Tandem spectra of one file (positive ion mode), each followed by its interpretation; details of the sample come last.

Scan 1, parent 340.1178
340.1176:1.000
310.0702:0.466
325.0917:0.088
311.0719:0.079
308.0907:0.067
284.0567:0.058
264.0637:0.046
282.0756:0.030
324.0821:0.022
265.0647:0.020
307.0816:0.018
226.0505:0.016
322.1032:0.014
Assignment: Best ion formula, uncertain: C19H18NO5+. This scan alone may not settle the call. Estimated probability 0.77. Eluted at 349 s.
Peak formulas, by exact mass: m/z 282.0756 C16H12NO4+ (C3H6O lost); m/z 308.0907 C18H14NO4+ (CH4O lost); m/z 310.0702 C17H12NO5+ (C2H6 lost); m/z 340.1176 C19H18NO5+ (precursor)

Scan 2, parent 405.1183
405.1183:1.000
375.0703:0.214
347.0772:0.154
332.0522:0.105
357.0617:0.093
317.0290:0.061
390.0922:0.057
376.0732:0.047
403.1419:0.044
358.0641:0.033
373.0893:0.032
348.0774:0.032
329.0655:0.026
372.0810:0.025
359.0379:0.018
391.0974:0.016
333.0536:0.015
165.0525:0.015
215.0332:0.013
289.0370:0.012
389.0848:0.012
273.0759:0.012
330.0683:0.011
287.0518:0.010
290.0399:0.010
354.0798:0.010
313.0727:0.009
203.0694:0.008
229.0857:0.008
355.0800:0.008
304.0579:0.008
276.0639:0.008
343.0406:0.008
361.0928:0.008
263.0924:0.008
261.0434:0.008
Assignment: Tentatively 5,7-Dihydroxy-3,6,8,3',4'-pentamethoxyflavone, COc1ccc(-c2oc3c(OC)c(O)c(OC)c(O)c3c(=O)c2OC)cc1OC or a related isomer (C20H20O9, [M+H]+). Eluted at 355 s.

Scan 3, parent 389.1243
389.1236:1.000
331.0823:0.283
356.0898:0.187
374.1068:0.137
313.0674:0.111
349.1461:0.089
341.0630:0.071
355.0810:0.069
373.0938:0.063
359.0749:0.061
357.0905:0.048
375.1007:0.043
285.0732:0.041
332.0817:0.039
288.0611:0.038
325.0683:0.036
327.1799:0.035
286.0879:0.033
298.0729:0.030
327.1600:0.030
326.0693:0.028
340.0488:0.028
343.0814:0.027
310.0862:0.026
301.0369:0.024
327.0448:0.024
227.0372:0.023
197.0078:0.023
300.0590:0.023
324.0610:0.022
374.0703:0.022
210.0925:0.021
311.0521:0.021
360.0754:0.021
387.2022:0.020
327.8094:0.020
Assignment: Ion formula C20H21O8+; adduct and structure open. This scan alone may not settle the call. Eluted at 354 s.

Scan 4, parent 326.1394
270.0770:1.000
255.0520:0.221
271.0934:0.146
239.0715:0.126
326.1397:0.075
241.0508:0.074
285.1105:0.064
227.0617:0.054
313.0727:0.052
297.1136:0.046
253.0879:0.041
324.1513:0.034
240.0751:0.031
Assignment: Best ion formula, uncertain: C19H20NO4+. This scan alone may not settle the call. Eluted at 368 s.

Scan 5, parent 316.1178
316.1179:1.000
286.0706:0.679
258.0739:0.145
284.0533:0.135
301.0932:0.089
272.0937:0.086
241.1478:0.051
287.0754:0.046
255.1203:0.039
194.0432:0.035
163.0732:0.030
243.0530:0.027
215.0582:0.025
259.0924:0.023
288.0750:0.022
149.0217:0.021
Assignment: Ion C17H18NO5+, likely [M+H]+ of C17H17NO5; structure open. This scan alone may not settle the call. Estimated probability 0.76. Eluted at 359 s.
Peak formulas, by exact mass: m/z 286.0706 C15H12NO5+ (C2H6 lost); m/z 301.0932 C16H15NO5+•; m/z 316.1179 C17H18NO5+ (precursor)

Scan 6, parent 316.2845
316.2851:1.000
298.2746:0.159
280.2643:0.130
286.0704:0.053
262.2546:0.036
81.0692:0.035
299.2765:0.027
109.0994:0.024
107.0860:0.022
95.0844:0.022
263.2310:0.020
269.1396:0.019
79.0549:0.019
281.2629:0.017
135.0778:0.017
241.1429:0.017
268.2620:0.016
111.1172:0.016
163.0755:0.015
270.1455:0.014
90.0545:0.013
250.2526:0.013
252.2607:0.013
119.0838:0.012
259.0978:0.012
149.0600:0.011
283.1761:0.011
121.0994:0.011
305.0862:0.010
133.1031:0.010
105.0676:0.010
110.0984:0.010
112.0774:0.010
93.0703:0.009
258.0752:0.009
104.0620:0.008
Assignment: Ion formula C18H38NO3+; adduct and structure open. Eluted at 355 s.

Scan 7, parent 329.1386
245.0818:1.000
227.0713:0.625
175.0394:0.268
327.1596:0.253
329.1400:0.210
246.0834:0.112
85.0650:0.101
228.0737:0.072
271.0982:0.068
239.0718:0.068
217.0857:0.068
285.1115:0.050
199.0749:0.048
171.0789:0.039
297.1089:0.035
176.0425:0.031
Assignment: Ion formula C19H21O5+; adduct and structure open. Another ion of the same compound would help confirm this. Eluted at 352 s.

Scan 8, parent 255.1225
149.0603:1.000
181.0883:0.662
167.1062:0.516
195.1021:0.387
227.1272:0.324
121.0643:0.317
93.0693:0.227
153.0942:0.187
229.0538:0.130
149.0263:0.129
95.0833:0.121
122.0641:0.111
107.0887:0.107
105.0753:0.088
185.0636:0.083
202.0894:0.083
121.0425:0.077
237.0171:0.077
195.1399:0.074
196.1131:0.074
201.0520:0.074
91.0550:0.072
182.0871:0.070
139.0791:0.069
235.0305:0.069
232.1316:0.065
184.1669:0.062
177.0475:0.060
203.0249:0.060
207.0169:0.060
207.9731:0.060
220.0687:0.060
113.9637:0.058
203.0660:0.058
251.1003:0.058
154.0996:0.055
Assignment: Best ion formula, uncertain: C13H19O5+. Estimated probability 0.57. Eluted at 348 s.
Peak formulas, by exact mass: m/z 91.0550 C7H7+ (C6H12O5 lost); m/z 93.0693 C7H9+ (C6H10O5 lost); m/z 121.0643 C8H9O+ (C5H10O4 lost); m/z 149.0603 C9H9O2+ (C4H10O3 lost); m/z 167.1062 C10H15O2+ (C3H4O3 lost); m/z 195.1021 C11H15O3+ (C2H4O2 lost); m/z 227.1272 C12H19O4+ (CO lost)
Ranked candidates for C13H18O5 [M+H]+: CCOC(=O)C(=O)C1CC(C)(C)C=C(OC)C1=O, p=0.20; COC(=O)CCc1cc(C)c(CCC(=O)OC)o1, p=0.05; CCOC(=O)C(=O)C1C(=O)C(OC)=CCC1(C)C, p=0.04; not listed, p=0.71

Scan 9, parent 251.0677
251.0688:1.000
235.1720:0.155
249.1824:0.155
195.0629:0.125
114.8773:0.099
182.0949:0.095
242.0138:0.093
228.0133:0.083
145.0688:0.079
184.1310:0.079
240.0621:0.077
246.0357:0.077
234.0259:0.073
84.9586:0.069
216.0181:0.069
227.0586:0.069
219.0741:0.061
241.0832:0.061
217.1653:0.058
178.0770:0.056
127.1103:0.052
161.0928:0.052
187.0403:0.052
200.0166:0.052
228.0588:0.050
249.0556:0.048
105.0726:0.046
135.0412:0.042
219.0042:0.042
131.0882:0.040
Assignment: Ion formula C14H12NaO3+; adduct and structure open. Another ion of the same compound would help confirm this. Eluted at 354 s.

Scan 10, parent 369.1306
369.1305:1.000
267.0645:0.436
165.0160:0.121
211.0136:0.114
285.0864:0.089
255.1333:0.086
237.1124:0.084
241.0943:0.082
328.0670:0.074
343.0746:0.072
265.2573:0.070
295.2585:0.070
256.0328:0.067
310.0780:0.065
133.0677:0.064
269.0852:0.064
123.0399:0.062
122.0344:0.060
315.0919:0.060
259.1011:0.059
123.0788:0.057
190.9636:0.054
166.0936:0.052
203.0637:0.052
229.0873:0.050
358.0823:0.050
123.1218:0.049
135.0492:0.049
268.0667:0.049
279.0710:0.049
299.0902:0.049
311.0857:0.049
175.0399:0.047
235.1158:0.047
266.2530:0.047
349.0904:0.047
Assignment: Ion C19H22NaO6+, likely [M+Na]+ of C19H22O6; structure open. Eluted at 348 s.

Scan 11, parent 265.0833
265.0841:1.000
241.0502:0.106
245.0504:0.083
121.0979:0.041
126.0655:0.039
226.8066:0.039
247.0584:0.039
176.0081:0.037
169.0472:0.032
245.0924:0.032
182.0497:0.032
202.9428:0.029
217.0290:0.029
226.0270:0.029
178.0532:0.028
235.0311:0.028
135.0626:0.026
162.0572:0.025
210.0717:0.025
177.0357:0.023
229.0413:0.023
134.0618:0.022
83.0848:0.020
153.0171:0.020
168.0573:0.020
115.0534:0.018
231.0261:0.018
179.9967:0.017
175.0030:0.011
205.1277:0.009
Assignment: Ion formula C15H14NaO3+; adduct and structure open. Another ion of the same compound would help confirm this. Eluted at 360 s.

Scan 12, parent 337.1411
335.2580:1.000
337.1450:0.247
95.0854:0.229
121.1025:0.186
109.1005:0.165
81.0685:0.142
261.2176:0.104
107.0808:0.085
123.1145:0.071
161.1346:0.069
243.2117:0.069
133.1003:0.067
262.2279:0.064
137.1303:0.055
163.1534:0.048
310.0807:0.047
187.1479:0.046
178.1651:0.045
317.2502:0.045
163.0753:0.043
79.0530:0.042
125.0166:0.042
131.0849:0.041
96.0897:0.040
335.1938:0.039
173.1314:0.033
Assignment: Best ion formula, uncertain: C19H22NaO4+. Eluted at 370 s.

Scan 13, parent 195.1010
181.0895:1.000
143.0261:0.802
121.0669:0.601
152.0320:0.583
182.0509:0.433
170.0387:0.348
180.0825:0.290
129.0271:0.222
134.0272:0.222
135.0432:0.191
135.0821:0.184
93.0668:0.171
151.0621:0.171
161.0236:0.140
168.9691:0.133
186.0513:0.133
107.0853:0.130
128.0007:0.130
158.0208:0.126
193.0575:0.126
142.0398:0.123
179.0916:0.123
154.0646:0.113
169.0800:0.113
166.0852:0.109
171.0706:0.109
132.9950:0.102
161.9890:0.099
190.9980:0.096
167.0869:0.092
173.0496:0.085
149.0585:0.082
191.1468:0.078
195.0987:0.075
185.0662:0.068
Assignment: Best ion formula, uncertain: C11H15O3+. This scan alone may not settle the call. Some main peaks are unassigned, so the spectrum may be mixed. Eluted at 348 s.

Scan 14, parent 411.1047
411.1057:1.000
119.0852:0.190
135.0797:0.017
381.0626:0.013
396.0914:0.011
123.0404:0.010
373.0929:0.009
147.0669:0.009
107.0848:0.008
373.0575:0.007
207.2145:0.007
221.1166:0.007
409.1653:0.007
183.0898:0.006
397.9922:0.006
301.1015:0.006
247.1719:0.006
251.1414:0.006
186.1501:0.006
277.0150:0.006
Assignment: Best ion formula, uncertain: C20H20NaO8+. This scan alone may not settle the call. Estimated probability 0.80. Eluted at 360 s.
Peak formulas, by exact mass: m/z 107.0848 C8H11+; m/z 119.0852 C9H11+; m/z 123.0404 C5H8NaO2+; m/z 135.0797 C9H11O+; m/z 411.1057 C20H20NaO8+ (precursor)

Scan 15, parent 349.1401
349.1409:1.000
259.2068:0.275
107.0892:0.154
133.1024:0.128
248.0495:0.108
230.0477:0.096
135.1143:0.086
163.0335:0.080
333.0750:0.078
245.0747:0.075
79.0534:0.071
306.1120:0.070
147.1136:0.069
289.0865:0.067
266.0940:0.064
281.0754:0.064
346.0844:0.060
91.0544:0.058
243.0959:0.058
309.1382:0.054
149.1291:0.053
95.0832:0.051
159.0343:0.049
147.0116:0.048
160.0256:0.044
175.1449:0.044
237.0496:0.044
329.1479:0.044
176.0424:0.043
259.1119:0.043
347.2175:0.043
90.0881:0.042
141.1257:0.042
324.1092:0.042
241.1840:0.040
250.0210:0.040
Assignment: Ion formula C20H22NaO4+; adduct and structure open. Another ion of the same compound would help confirm this. Eluted at 367 s.

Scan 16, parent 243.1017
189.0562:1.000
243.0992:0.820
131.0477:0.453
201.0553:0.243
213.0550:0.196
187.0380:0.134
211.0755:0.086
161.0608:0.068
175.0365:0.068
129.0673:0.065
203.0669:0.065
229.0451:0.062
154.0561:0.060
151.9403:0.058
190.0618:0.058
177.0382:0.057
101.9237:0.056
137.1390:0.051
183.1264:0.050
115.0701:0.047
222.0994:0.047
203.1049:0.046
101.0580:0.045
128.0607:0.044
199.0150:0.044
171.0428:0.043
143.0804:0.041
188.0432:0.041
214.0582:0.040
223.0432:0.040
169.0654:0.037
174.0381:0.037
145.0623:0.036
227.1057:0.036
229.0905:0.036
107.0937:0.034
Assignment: Neutral losses: C3H6 to 201.0553, C4H8 to 187.0380. Eluted at 356 s.

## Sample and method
Organism: Citrus sinensis
MS platform: maXis 4G
Preparation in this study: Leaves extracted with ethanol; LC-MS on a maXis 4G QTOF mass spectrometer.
Sample metadata: material: leaf; extract: ethanol; method: maXis 4G LC-MS
Data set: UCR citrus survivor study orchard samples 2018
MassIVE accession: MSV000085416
